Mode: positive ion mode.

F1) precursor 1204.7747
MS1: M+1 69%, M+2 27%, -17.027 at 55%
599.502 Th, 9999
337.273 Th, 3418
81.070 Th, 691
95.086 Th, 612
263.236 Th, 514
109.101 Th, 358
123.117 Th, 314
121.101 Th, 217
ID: Tentative composition C63H116NO16P2+. Another ion of the same compound would help confirm this. Some main peaks are unassigned, so the spectrum may be mixed. Elutes at 11.0 min. Energy setting: 25.

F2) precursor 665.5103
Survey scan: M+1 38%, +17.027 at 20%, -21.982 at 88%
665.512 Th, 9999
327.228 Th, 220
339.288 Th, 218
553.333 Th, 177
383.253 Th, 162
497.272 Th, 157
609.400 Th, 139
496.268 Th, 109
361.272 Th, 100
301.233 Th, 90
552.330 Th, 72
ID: The ion is C41H70NaO5+. This scan alone may not settle the call. Elutes at 10.9 min. Energy setting: 25.

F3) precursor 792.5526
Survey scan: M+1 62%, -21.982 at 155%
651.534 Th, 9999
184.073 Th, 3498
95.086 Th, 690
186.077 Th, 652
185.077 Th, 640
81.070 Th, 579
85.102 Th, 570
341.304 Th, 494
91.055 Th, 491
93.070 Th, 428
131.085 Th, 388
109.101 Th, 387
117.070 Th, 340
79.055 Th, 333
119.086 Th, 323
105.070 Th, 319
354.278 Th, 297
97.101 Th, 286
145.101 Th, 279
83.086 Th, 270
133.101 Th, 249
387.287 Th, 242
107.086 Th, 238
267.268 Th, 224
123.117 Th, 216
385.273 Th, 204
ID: The ion is C45H79NO8P+. Elutes at 11.0 min. Energy setting: 25.

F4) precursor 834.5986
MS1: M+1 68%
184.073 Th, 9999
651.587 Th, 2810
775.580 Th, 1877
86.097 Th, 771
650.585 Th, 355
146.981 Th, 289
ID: Probably PC 40:6, C48H84NO8P, as [M+H]+. Elutes at 10.9 min. Energy setting: 25.
Peak formulas, by exact mass: 86.097 C5H12N+; 184.073 C5H15NO4P+

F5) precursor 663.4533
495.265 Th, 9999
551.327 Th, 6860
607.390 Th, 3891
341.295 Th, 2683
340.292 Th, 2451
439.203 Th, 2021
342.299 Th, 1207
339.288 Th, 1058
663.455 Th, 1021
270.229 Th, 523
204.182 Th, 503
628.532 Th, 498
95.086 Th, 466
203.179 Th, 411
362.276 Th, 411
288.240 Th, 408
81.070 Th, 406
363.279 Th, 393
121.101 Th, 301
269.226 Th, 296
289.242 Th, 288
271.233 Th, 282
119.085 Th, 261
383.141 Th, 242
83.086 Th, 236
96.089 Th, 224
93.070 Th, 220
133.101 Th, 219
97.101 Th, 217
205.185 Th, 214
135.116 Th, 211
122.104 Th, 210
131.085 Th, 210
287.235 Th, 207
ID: [M+H]+ of C42H63O4P; best candidate, uncertain: Tris(2,4-di-tert-butylphenyl)phosphate, CC(C)(C)c1ccc(OP(=O)(Oc2ccc(C(C)(C)C)cc2C(C)(C)C)Oc2ccc(C(C)(C)C)cc2C(C)(C)C)c(C(C)(C)C)c1. The spectrum may be mixed. Elutes at 10.9 min. Energy setting: 25.
Possible structures for C42H63O4P [M+H]+ (probability): Tris(2,4-di-tert-butylphenyl)phosphate, CC(C)(C)c1ccc(OP(=O)(Oc2ccc(C(C)(C)C)cc2C(C)(C)C)Oc2ccc(C(C)(C)C)cc2C(C)(C)C)c(C(C)(C)C)c1 51%; tris(3,5-ditert-butylphenyl) phosphate, CC(C)(C)c1cc(OP(=O)(Oc2cc(C(C)(C)C)cc(C(C)(C)C)c2)Oc2cc(C(C)(C)C)cc(C(C)(C)C)c2)cc(C(C)(C)C)c1 4%; none of these 45%
Peak formulas, by exact mass: 81.070 C6H9+; 95.086 C7H11+; 203.179 C15H23+; 439.203 C26H32O4P+; 495.265 C30H40O4P+; 551.327 C34H48O4P+; 607.390 C38H56O4P+; 663.455 precursor

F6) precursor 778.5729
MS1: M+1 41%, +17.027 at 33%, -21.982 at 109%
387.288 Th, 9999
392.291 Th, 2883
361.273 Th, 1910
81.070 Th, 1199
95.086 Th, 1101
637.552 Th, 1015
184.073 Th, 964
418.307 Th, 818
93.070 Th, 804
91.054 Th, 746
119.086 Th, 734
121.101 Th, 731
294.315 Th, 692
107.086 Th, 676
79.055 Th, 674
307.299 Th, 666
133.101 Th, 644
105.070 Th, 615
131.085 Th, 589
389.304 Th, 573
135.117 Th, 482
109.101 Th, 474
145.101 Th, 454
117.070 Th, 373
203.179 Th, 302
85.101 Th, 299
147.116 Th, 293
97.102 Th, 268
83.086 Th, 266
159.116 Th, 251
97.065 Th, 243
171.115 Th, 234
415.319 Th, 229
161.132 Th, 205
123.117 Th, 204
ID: The ion is C45H81NO7P+. Elutes at 10.8 min. Energy setting: 25.

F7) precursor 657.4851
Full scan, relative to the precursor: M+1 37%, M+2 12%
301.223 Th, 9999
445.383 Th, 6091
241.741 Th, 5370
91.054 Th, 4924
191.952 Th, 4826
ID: The ion is C39H70KO5+. Another ion of the same compound would help confirm this. Elutes at 11.1 min. Energy setting: 25.

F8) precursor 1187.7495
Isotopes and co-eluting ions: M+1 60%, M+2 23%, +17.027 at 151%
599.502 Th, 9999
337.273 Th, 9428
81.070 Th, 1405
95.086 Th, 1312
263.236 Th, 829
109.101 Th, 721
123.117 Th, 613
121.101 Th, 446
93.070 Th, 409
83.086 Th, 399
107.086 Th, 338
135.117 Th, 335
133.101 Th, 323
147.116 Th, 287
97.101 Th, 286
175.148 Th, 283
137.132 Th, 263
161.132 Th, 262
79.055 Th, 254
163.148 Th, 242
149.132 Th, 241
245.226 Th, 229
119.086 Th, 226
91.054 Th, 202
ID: Tentative composition C63H113O16P2+. Elutes at 10.8 min. Energy setting: 25.

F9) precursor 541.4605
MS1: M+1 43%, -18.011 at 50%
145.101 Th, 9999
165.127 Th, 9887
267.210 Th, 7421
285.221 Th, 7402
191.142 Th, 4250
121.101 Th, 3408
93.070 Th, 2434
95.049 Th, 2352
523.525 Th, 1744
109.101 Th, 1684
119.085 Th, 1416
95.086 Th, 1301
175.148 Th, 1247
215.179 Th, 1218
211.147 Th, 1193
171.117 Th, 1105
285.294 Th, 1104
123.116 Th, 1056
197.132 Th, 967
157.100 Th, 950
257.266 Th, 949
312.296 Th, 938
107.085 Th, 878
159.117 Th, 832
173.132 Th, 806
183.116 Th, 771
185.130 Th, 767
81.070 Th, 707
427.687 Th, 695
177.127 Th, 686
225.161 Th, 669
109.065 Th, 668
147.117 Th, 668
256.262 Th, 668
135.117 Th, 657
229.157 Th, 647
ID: Tentative composition C36H61O3+. Elutes at 11.1 min. Energy setting: 25.
Peak formulas, by exact mass: 81.070 C6H9+; 93.070 C7H9+; 95.049 C6H7O+; 95.086 C7H11+; 107.085 C8H11+; 109.065 C7H9O+; 109.101 C8H13+; 119.085 C9H11+; 121.101 C9H13+; 123.116 C9H15+; 135.117 C10H15+; 145.101 C11H13+; 147.117 C11H15+; 159.117 C12H15+; 165.127 C11H17O+; 171.117 C13H15+; 173.132 C13H17+; 175.148 C13H19+; 177.127 C12H17O+; 197.132 C15H17+; 285.221 C20H29O+

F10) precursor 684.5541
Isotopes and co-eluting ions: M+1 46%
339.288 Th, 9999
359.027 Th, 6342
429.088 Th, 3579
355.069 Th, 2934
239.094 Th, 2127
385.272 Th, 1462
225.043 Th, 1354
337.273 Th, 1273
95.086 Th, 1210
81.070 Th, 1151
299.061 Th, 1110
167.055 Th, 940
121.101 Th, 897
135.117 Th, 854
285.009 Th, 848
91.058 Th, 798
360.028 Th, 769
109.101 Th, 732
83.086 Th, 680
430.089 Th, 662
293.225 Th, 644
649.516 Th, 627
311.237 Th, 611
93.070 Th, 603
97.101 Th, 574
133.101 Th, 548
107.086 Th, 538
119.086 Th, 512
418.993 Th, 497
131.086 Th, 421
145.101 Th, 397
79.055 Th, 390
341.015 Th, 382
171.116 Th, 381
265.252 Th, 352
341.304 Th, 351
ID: The ion is C43H74NO5+. Elutes at 10.9 min. Energy setting: 25.

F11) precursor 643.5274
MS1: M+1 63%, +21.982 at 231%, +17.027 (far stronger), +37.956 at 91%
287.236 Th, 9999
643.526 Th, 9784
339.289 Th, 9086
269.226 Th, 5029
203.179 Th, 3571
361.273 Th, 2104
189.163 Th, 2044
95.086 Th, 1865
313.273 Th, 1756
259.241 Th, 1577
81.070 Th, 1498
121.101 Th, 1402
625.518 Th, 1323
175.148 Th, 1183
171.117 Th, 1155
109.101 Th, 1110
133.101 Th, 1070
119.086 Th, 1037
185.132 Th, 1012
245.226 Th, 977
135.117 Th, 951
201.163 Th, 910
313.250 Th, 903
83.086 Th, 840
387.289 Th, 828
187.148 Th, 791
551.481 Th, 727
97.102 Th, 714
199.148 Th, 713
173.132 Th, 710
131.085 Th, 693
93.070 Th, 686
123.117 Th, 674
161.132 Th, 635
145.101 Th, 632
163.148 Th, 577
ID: Precursor loses H2O to 625.518. By mass alone: 173.132 C13H17+, 171.117 C13H15+, 163.148 C12H19+, 161.132 C12H17+, 135.117 C10H15+, 133.101 C10H13+, 131.085 C10H11+, 123.117 C9H15+, 121.101 C9H13+, 119.086 C9H11+, 109.101 C8H13+, 97.102 C7H13+, 95.086 C7H11+, 93.070 C7H9+, 83.086 C6H11+, 81.070 C6H9+. No formula scored well. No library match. Elutes at 11.0 min. Energy setting: 25.

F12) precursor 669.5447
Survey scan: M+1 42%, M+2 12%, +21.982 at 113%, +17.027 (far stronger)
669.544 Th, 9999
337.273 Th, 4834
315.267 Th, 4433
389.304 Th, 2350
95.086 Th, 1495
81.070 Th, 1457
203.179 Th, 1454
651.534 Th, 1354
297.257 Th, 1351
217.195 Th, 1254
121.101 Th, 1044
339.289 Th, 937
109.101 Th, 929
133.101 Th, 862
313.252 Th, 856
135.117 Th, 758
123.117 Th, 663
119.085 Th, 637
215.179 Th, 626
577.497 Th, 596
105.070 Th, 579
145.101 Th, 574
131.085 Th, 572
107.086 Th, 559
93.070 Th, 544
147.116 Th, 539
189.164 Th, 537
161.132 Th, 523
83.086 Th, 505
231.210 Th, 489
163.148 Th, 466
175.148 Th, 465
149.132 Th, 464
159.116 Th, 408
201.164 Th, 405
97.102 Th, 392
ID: The ion is C43H73O5+. Elutes at 10.8 min. Energy setting: 25.
Peak formulas, by exact mass: 81.070 C6H9+; 83.086 C6H11+; 93.070 C7H9+; 95.086 C7H11+; 97.102 C7H13+; 105.070 C8H9+; 107.086 C8H11+; 109.101 C8H13+; 119.085 C9H11+; 121.101 C9H13+; 123.117 C9H15+; 131.085 C10H11+; 133.101 C10H13+; 135.117 C10H15+; 145.101 C11H13+; 147.116 C11H15+; 149.132 C11H17+; 159.116 C12H15+; 161.132 C12H17+; 163.148 C12H19+; 175.148 C13H19+; 189.164 C14H21+; 201.164 C15H21+; 203.179 C15H23+; 215.179 C16H23+; 217.195 C16H25+; 231.210 C17H27+; 297.257 C22H33+; 313.252 C22H33O+; 315.267 C22H35O+; 339.289 C21H39O3+; 577.497 C40H65O2+; 651.534 C43H71O4+; 669.544 precursor

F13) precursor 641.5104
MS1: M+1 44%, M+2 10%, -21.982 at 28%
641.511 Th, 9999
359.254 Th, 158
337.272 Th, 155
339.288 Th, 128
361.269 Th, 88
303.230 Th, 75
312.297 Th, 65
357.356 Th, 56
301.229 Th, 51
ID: Tentative composition C39H70NaO5+. Another ion of the same compound would help confirm this. Elutes at 11.1 min. Energy setting: 25.

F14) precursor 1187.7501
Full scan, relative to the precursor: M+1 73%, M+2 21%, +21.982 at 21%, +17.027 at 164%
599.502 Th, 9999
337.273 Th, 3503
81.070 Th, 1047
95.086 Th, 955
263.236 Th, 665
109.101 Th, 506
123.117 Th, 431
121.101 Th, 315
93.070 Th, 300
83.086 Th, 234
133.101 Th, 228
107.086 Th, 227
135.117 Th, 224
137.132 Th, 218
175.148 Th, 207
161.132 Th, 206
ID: Tentative composition C63H113O16P2+. Some main peaks are unassigned, so the spectrum may be mixed. Elutes at 11.0 min. Energy setting: 25.

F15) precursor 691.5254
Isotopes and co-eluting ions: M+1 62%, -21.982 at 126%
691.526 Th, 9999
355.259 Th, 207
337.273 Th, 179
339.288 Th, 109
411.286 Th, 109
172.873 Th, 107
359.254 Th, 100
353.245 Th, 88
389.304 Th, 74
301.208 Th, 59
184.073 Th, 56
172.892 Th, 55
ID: Tentative composition C43H72NaO5+. Elutes at 10.8 min. Energy setting: 25.

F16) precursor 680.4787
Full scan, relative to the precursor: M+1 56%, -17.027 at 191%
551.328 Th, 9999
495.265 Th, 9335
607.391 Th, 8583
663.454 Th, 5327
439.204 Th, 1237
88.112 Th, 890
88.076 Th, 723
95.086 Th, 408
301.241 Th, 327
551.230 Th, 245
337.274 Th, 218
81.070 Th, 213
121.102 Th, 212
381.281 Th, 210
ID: Likely Tris(2,4-di-tert-butylphenyl)phosphate, CC(C)(C)c1ccc(OP(=O)(Oc2ccc(C(C)(C)C)cc2C(C)(C)C)Oc2ccc(C(C)(C)C)cc2C(C)(C)C)c(C(C)(C)C)c1 or a close isomer (C42H63O4P, [M+NH4]+). Elutes at 11.1 min. Energy setting: 25.
Possible structures for C42H63O4P [M+NH4]+ (probability): Tris(2,4-di-tert-butylphenyl)phosphate, CC(C)(C)c1ccc(OP(=O)(Oc2ccc(C(C)(C)C)cc2C(C)(C)C)Oc2ccc(C(C)(C)C)cc2C(C)(C)C)c(C(C)(C)C)c1 35%; tris(3,5-ditert-butylphenyl) phosphate, CC(C)(C)c1cc(OP(=O)(Oc2cc(C(C)(C)C)cc(C(C)(C)C)c2)Oc2cc(C(C)(C)C)cc(C(C)(C)C)c2)cc(C(C)(C)C)c1 4%; none of these 61%
Peak formulas, by exact mass: 95.086 C7H11+; 439.204 C26H32O4P+; 495.265 C30H40O4P+; 551.328 C34H48O4P+; 607.391 C38H56O4P+; 663.454 C42H64O4P+

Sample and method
Mass spectrometer: Thermo Q Exactive Plus Orbitrap
Method: positive mode, reversed phase C18
Run type: pooled QC
This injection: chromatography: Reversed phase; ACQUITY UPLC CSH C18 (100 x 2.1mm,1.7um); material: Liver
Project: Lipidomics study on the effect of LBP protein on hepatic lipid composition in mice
